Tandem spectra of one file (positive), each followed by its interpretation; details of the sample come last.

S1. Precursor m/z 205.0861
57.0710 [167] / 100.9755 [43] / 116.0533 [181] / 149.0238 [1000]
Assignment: By mass alone: 57.0710 C4H9+. RT = 29.7 min

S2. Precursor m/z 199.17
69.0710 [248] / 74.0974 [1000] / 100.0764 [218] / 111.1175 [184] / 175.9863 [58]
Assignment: By mass alone: 111.1175 C8H15+, 69.0710 C5H9+. RT = 30.2 min

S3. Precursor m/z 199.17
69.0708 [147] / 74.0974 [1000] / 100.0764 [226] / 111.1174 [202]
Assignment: By mass alone: 111.1174 C8H15+, 69.0708 C5H9+. RT = 30.8 min

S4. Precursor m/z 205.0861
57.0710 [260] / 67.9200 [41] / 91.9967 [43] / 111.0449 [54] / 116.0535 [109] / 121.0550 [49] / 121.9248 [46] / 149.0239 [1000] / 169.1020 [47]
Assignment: By mass alone: 57.0710 C4H9+. RT = 31.1 min

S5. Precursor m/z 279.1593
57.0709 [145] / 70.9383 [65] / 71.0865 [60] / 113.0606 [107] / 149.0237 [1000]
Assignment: By mass alone: 113.0606 C6H9O2+, 71.0865 C5H11+, 57.0709 C4H9+. RT = 31.3 min

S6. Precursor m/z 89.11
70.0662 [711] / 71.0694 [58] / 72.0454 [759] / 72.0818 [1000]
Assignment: By mass alone: 72.0818 C4H10N+. RT = 31.9 min

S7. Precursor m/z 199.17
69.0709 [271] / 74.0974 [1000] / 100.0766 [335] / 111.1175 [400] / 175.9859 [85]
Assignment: By mass alone: 111.1175 C8H15+, 69.0709 C5H9+. RT = 32.0 min

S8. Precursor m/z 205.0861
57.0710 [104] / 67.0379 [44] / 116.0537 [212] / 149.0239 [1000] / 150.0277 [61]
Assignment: By mass alone: 57.0710 C4H9+. RT = 32.0 min

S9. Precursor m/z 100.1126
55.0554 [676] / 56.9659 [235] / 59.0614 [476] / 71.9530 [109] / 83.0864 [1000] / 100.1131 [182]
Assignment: By mass alone: 83.0864 C6H11+, 55.0554 C4H7+. RT = 32.0 min

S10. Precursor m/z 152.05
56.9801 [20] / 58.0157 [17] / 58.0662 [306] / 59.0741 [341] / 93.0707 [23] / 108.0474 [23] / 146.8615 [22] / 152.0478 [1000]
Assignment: By mass alone: 58.0662 C3H8N+. RT = 32.3 min

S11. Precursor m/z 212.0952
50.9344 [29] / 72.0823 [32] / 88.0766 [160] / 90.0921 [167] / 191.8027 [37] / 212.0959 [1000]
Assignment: By mass alone: 90.0921 C4H12NO+, 88.0766 C4H10NO+. RT = 32.3 min

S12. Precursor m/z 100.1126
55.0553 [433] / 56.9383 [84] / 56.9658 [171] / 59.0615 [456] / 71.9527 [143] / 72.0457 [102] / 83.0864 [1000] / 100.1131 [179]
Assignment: By mass alone: 83.0864 C6H11+, 55.0553 C4H7+. RT = 32.5 min

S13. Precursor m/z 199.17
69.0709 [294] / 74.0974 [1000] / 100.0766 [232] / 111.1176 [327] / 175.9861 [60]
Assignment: By mass alone: 111.1176 C8H15+, 69.0709 C5H9+. RT = 32.6 min

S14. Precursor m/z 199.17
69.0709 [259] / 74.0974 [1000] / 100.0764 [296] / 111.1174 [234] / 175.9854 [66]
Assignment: By mass alone: 111.1174 C8H15+, 69.0709 C5H9+. RT = 33.0 min

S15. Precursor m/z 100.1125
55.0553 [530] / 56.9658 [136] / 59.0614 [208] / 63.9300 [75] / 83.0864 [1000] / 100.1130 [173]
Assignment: By mass alone: 83.0864 C6H11+, 55.0553 C4H7+. RT = 33.3 min

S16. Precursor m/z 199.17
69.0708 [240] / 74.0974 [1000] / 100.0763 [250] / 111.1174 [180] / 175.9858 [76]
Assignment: By mass alone: 111.1174 C8H15+, 69.0708 C5H9+. RT = 33.8 min

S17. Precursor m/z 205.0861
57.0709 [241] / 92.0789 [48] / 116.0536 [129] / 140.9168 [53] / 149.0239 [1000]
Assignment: By mass alone: 57.0709 C4H9+. RT = 34.0 min

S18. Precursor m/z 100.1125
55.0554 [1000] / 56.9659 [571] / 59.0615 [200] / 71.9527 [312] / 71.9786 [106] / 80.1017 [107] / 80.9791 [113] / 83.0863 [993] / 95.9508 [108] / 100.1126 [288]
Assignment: By mass alone: 83.0863 C6H11+, 55.0554 C4H7+. RT = 34.1 min

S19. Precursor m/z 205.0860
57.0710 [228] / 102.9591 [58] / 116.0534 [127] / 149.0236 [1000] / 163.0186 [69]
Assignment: By mass alone: 57.0710 C4H9+. RT = 34.3 min

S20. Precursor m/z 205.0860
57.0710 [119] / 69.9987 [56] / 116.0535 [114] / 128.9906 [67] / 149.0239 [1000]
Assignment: By mass alone: 57.0710 C4H9+. RT = 35.2 min

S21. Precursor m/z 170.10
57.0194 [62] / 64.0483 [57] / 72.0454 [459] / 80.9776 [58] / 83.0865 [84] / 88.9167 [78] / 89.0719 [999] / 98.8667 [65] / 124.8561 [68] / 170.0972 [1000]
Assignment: By mass alone: 83.0865 C6H11+. RT = 35.3 min

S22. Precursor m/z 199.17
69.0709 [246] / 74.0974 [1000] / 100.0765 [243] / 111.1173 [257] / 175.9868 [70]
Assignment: By mass alone: 111.1173 C8H15+, 69.0709 C5H9+. RT = 35.4 min

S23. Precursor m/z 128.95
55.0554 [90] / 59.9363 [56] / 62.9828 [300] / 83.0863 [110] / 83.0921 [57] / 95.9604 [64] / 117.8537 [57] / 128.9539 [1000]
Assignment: Not annotated. RT = 36.2 min

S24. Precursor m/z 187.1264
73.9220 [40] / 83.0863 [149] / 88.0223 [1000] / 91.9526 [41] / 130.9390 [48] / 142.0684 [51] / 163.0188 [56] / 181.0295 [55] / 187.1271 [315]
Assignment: By mass alone: 83.0863 C6H11+. RT = 37.0 min

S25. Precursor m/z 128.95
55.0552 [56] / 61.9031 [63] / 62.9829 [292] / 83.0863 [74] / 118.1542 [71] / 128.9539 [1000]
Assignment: Not annotated. RT = 38.1 min

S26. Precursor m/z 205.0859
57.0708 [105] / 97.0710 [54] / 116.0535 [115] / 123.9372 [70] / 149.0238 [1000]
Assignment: By mass alone: 57.0708 C4H9+. RT = 38.2 min

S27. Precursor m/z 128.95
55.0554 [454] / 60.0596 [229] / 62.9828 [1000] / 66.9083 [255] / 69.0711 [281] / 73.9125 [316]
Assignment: Not annotated. RT = 38.5 min

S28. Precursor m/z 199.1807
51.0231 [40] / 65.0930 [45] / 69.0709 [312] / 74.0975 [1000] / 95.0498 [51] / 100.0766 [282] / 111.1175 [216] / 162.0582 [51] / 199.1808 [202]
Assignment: By mass alone: 111.1175 C8H15+, 100.0766 C5H10NO+, 74.0975 C4H12N+, 69.0709 C5H9+. RT = 39.0 min

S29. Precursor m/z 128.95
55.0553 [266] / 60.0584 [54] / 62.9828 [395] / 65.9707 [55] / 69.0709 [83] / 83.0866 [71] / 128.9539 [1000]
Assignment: Not annotated. RT = 39.6 min

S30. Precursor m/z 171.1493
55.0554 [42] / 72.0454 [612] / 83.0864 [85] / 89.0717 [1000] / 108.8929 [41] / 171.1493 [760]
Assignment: By mass alone: 89.0717 C3H9N2O+, 83.0864 C6H11+, 72.0454 C3H6NO+. RT = 40.0 min

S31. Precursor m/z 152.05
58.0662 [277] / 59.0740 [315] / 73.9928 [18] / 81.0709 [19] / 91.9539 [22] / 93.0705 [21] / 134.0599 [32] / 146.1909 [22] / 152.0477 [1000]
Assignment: By mass alone: 58.0662 C3H8N+. RT = 40.6 min

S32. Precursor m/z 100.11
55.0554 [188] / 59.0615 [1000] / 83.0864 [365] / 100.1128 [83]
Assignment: No annotation. RT = 41.0 min

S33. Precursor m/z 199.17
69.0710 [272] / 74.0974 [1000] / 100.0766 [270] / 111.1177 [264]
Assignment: By mass alone: 111.1177 C8H15+, 69.0710 C5H9+. RT = 41.8 min

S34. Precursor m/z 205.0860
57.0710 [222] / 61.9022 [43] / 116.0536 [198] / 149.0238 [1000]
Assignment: By mass alone: 57.0710 C4H9+. RT = 42.0 min

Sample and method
Species: Bradyrhizobium
MS platform: Q Exactive
Preparation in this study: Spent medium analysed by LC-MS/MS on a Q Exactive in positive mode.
Run details: strain: URHA0013; treatment: bacterial isolate incubation in plant exudates; method: Q Exactive, positive mode, LC-MS/MS; material: spent medium
Data set: Avena isolates exudates uptake
Keywords: Avena, isolates, exudates, uptake
MassIVE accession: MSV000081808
